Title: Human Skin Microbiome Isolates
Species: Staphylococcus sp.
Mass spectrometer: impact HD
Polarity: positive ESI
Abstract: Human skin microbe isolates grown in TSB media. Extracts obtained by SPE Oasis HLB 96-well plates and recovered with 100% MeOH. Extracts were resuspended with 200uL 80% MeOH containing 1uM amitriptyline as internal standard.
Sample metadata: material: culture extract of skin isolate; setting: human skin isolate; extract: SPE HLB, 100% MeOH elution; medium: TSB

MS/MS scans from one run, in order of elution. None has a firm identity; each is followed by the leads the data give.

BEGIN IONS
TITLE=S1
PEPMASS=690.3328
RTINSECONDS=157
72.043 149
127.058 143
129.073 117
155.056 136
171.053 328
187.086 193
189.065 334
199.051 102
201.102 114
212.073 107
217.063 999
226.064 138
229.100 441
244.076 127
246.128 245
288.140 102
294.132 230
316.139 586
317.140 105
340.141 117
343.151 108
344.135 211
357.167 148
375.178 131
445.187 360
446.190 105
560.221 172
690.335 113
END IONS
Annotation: Not annotated.

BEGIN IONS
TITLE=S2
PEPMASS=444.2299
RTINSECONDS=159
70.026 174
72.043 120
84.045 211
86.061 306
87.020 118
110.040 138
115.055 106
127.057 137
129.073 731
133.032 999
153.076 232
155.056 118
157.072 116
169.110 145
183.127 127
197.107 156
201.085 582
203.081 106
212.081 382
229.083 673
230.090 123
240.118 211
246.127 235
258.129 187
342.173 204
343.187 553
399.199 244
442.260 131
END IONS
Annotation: By mass alone: 115.055 C9H7+, 84.045 C4H6NO+.

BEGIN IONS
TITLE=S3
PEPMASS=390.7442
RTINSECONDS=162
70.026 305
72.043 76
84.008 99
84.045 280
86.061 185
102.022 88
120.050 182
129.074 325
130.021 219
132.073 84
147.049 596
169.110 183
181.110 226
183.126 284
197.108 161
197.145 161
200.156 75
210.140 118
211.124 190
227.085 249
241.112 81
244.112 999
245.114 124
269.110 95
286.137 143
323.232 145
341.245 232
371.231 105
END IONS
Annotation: By mass alone: 84.045 C4H6NO+, 84.008 C3H2NO2+.

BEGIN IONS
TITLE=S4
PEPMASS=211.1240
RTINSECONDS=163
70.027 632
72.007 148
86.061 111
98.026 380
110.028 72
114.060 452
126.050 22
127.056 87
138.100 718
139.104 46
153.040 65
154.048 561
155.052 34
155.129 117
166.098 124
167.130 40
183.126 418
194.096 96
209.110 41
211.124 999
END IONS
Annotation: Mass differences fit NH3 to 194.096.

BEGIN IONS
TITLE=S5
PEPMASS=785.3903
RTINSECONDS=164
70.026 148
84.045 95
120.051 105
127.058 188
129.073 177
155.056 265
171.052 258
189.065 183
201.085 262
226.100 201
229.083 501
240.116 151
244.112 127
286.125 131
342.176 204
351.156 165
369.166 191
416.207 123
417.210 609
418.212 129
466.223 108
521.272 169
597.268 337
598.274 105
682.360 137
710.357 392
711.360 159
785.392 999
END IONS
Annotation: Mass differences fit C2H5NO2 to 710.357. By mass alone: 84.045 C4H6NO+.

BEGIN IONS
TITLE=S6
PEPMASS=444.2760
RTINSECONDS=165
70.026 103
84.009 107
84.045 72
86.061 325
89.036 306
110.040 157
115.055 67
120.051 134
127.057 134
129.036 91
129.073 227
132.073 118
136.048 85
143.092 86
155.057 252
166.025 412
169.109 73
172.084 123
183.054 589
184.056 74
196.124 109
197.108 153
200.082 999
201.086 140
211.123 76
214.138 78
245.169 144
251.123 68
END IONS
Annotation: By mass alone: 166.025 C6H4N3O3+, 86.061 C4H8NO+.

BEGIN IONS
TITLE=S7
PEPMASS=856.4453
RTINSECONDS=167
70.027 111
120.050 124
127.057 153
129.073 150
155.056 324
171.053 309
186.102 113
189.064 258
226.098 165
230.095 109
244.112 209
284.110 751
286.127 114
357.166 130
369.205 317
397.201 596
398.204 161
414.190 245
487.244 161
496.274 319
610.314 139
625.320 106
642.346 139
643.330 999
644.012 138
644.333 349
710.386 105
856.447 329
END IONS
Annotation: Mass differences fit C6H10O4 to 710.386.

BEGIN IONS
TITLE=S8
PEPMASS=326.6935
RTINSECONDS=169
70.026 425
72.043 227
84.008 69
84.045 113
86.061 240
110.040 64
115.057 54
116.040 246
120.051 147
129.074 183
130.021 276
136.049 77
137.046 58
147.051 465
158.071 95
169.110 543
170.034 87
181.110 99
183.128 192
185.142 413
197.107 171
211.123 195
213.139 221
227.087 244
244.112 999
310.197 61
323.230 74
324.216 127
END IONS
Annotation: By mass alone: 84.008 C3H2NO2+.
